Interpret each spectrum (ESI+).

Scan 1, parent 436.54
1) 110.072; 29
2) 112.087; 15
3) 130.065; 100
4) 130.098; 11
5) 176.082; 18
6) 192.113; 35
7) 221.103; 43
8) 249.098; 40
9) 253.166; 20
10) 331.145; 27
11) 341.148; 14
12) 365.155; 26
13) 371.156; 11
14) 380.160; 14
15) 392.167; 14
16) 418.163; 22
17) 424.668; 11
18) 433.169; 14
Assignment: Fragments with one fitting formula: 130.065 C9H8N+. Often a marker: 130.065 (indole methylene); isomers are possible. No confident formula. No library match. Observed at 3.7 min.

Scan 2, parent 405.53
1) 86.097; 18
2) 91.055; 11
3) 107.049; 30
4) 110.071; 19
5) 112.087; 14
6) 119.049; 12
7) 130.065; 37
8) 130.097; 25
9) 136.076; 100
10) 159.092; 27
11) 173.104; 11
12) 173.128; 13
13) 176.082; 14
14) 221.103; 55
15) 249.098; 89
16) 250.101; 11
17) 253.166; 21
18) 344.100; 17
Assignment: Fragments with one fitting formula: 159.092 C10H11N2+, 130.065 C9H8N+, 107.049 C7H7O+, 91.055 C7H7+, 86.097 C5H12N+. Often a marker: 159.092 (tryptophan immonium), 130.065 (indole methylene), 86.097 (leucine or isoleucine immonium); isomers are possible. No confident formula. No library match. Observed at 3.7 min.

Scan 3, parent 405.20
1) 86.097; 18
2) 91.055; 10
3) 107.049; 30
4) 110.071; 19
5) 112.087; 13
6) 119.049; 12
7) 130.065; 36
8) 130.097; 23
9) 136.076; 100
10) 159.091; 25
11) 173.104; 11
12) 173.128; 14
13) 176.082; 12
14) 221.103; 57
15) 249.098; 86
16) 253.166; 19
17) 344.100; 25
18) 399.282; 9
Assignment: Fragments with one fitting formula: 159.091 C10H11N2+, 130.065 C9H8N+, 107.049 C7H7O+, 91.055 C7H7+, 86.097 C5H12N+. Often a marker: 159.091 (tryptophan immonium), 130.065 (indole methylene), 86.097 (leucine or isoleucine immonium); isomers are possible. No confident formula. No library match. Observed at 3.7 min.

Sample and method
MS platform: Q Exactive
Sample metadata: material: mixture of 137 standard compounds; dose: 10 uM; run type: standard; method: Q Exactive
Data set: 137 Standarts QE No Background
Repository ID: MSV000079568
